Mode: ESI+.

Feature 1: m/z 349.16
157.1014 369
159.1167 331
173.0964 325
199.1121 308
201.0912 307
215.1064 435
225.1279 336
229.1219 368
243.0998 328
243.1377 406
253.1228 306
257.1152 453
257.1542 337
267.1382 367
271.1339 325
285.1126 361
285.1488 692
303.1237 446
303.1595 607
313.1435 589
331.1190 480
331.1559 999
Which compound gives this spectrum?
Small ions: 159.1167 C12H15+, 157.1014 C12H13+. RT 5.4 min.

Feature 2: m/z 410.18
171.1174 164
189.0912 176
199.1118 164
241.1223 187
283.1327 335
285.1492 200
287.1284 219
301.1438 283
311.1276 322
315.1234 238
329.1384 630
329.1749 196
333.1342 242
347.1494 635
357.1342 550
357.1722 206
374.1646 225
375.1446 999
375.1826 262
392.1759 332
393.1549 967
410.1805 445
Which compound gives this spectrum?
Small ions: 171.1174 C13H15+. RT 5.4 min.

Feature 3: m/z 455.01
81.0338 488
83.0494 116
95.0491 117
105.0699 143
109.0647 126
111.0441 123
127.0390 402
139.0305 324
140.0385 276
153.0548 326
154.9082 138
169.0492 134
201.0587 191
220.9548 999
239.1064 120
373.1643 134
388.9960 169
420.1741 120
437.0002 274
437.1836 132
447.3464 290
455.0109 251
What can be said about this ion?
Small ions: 153.0548 C8H9O3+, 127.0390 C6H7O3+, 111.0441 C6H7O2+, 109.0647 C7H9O+, 105.0699 C8H9+, 95.0491 C6H7O+, 83.0494 C5H7O+, 81.0338 C5H5O+. RT 5.4 min.

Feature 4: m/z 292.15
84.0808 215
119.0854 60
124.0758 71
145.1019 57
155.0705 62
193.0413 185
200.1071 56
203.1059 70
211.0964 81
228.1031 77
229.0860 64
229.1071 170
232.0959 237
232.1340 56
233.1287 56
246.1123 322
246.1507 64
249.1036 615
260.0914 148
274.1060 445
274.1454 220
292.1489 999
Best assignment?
Small ions: 155.0705 C8H11O3+, 124.0758 C7H10NO+, 119.0854 C9H11+, 84.0808 C5H10N+. Often a marker: 84.0808 (lysine or pipecolate immonium); isomers are possible. RT 5.4 min.

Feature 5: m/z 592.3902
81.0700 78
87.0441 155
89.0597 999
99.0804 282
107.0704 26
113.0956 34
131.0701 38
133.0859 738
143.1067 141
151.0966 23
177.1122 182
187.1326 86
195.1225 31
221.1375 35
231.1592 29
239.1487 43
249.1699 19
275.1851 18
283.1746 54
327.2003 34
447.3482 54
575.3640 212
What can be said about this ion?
Small ions: 143.1067 C8H15O2+, 133.0859 C6H13O3+, 99.0804 C6H11O+, 89.0597 C4H9O2+, 87.0441 C4H7O2+, 81.0700 C6H9+. Often a marker: 133.0859 (polyethylene glycol unit), 89.0597 (polyethylene glycol unit); isomers are possible. RT 5.4 min.

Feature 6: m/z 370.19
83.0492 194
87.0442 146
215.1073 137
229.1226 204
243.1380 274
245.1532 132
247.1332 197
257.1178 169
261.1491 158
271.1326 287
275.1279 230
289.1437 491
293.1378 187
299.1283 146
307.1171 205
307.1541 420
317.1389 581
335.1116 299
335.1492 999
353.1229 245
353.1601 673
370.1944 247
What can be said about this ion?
Reads as calcium adduct ion (CaC17H32NO5+). Confidence 0.68. RT 5.5 min.

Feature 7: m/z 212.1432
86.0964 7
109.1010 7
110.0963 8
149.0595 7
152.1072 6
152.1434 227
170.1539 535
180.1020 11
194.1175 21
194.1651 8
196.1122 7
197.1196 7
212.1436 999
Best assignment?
Unknown. RT 5.5 min.

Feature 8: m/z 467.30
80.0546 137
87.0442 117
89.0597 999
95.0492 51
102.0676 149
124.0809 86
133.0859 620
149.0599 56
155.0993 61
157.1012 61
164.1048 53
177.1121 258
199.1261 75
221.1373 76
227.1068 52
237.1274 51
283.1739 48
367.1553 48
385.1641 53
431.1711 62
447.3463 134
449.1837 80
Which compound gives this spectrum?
Small ions: 157.1012 C12H13+, 133.0859 C6H13O3+, 95.0492 C6H7O+, 89.0597 C4H9O2+, 87.0442 C4H7O2+. Often a marker: 133.0859 (polyethylene glycol unit), 89.0597 (polyethylene glycol unit); isomers are possible. RT 5.5 min.

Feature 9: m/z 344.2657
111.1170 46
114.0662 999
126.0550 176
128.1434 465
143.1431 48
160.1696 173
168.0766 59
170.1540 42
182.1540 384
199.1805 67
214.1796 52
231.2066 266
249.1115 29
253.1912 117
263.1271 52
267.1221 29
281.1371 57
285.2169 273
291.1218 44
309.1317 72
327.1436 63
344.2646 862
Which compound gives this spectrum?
Small ions: 160.1696 C9H22NO+, 128.1434 C8H18N+, 126.0550 C6H8NO2+, 114.0662 C4H8N3O+. RT 5.5 min.

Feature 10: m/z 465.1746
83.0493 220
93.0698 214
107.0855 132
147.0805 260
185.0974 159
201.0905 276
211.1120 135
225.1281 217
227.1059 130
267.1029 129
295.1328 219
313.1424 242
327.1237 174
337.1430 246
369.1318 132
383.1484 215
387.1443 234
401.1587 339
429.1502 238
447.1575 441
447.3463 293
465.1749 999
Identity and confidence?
Small ions: 107.0855 C8H11+, 93.0698 C7H9+, 83.0493 C5H7O+. RT 5.5 min.

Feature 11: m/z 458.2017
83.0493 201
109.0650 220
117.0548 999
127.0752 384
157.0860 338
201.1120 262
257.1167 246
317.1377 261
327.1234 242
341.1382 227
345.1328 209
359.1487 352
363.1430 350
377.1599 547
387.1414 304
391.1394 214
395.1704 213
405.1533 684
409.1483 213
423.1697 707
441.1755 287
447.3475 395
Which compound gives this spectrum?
Small ions: 157.0860 C8H13O3+, 127.0752 C7H11O2+, 117.0548 C5H9O3+, 109.0650 C7H9O+, 83.0493 C5H7O+. RT 5.5 min.

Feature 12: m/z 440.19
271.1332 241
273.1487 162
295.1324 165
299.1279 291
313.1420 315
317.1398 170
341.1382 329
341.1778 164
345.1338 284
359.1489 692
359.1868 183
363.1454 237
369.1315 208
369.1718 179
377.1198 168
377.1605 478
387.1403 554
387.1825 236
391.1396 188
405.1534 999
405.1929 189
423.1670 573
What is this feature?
Unassigned. RT 5.5 min.

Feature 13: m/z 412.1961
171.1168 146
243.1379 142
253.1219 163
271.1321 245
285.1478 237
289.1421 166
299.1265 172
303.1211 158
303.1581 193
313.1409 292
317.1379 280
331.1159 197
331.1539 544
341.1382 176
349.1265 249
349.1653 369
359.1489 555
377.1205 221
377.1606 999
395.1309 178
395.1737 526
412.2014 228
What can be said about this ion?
Small ions: 171.1168 C13H15+. RT 5.5 min.

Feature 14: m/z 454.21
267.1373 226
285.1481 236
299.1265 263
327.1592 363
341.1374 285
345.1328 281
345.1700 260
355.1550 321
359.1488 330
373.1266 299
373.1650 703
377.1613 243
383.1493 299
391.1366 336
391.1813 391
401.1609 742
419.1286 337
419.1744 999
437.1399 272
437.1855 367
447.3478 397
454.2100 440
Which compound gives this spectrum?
No confident match or formula. RT 5.6 min.

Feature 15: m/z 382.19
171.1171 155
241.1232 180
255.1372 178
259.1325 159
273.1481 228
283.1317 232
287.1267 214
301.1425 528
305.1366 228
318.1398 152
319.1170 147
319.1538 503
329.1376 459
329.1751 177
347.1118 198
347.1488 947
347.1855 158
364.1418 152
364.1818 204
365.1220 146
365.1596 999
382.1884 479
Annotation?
Likely metal adduct ion. Confidence 0.83. RT 5.6 min.

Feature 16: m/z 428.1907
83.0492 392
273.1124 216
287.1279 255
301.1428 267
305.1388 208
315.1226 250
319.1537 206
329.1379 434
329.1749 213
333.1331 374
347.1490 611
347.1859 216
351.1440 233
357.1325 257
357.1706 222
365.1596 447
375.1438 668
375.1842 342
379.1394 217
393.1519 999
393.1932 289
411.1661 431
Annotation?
Small ions: 83.0492 C5H7O+. RT 5.6 min.

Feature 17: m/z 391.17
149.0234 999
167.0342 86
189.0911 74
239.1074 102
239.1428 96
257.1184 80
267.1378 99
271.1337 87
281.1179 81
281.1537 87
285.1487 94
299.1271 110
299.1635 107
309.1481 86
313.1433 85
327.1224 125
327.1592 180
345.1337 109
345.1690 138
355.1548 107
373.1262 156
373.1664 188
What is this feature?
Not annotated. RT 5.6 min.

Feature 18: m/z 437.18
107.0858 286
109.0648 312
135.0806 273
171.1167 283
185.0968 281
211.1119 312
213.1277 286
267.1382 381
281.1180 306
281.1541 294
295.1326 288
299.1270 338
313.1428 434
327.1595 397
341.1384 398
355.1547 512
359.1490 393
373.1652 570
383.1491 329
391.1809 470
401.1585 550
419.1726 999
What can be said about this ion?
Small ions: 171.1167 C13H15+, 135.0806 C9H11O+, 109.0648 C7H9O+, 107.0858 C8H11+. RT 5.6 min.

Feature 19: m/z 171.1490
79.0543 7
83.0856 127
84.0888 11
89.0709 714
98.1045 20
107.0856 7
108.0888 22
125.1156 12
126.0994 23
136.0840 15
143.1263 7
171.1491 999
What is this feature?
Small ions: 89.0709 C3H9N2O+, 83.0856 C6H11+. RT 5.6 min.

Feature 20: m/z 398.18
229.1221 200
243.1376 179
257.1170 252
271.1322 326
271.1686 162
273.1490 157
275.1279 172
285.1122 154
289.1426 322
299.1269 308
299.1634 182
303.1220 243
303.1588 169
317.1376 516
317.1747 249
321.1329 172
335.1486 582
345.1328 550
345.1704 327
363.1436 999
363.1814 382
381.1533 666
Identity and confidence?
Unassigned. RT 5.6 min.

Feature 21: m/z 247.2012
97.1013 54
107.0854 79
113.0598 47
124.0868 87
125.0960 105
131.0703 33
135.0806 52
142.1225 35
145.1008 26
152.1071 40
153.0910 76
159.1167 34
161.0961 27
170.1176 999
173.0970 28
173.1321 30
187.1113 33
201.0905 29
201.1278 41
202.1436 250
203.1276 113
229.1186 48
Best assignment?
Small ions: 125.0960 C8H13O+, 97.1013 C7H13+. RT 5.6 min.

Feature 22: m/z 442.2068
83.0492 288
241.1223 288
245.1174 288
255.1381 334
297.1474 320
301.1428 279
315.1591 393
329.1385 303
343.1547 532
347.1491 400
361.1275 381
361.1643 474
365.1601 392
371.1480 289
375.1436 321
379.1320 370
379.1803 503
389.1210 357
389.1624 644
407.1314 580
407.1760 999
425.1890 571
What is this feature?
Small ions: 83.0492 C5H7O+. RT 5.6 min.

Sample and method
Source given for the study: environmental samples
Acquired on: Q Exactive
Preparation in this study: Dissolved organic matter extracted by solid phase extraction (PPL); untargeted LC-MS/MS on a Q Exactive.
Extract: solid phase extraction PPL
Material: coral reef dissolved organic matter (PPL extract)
Setting: coral reef incubation experiment
Dataset: Coral reef DOM - REACTOME Hawaii 2017
MassIVE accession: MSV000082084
